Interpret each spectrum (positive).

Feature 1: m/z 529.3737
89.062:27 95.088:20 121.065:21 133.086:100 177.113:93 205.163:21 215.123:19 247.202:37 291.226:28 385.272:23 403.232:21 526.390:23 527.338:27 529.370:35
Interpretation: C29H53O8+; most likely C29H52O8 as [M+H]+. No structure assigned. Much of the strong signal is not assigned to this ion. Retention 6.7 min.

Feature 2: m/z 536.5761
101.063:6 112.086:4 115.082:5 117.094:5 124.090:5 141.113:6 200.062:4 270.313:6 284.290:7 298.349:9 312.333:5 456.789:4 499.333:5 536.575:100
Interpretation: Tentative composition C36H74NO+. Retention 9.0 min.

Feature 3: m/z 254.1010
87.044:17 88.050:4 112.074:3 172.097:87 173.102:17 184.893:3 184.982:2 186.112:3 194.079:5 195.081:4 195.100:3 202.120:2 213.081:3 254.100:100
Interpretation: C10H17NNaO5+; most likely C10H17NO5 as [M+Na]+. No structure assigned. Class: Carboxylic acids and derivatives. This scan alone may not settle the call. Retention 9.9 min.
Annotated peaks: m/z 254.100 C10H17NNaO5+ precursor; m/z 194.079 C8H13NNaO3+ loss of C2H4O2; m/z 172.097 C8H14NO3+ loss of C2H3NaO2; m/z 87.044 C4H7O2+ loss of C6H10NNaO3
Candidates for C10H17NO5 [M+Na]+, with the chance of each: 2-[acetyl(2-acetyloxyethyl)amino]ethyl acetate, CC(=O)OCCN(CCOC(C)=O)C(C)=O 0.35; something else 0.65

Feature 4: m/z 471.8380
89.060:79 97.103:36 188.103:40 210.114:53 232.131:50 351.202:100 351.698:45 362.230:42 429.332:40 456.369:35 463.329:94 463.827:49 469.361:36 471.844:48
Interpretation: Small ions: 89.060 C4H9O2+. Possible markers: 89.060 (polyethylene glycol unit). Retention 8.0 min.

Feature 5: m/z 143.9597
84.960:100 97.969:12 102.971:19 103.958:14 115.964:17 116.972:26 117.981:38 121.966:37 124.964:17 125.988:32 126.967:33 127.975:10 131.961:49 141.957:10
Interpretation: Likely inorganic or metal-containing ion. Retention 10.0 min.

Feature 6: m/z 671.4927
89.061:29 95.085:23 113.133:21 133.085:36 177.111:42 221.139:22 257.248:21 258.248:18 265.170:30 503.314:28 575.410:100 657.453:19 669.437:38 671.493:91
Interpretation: Tentative composition C34H71O12+. Retention 6.8 min.

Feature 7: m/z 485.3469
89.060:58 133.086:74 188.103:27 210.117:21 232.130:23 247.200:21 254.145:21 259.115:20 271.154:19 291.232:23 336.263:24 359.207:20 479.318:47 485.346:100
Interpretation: Tentative composition C27H49O7+. Retention 6.7 min.

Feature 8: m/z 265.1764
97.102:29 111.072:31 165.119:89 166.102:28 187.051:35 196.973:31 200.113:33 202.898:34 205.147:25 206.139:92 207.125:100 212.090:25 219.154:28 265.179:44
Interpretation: Small ions: 97.102 C7H13+. Retention 10.0 min.

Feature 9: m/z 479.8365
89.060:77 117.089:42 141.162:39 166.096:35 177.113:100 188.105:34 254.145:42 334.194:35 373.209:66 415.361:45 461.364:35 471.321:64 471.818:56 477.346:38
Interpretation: Small ions: 89.060 C4H9O2+. Possible markers: 89.060 (polyethylene glycol unit). Retention 7.4 min.

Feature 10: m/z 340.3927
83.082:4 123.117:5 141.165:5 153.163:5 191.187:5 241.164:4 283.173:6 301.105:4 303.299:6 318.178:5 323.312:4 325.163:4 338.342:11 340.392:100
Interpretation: Small ions: 141.165 C10H21+, 123.117 C9H15+. Retention 7.4 min.

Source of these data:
Source: Homo sapiens
MS platform: maXis
Preparation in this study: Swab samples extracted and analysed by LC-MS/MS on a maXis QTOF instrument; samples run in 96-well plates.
Material: skin of right hand
Title: Amazon skin and environmental samples
Repository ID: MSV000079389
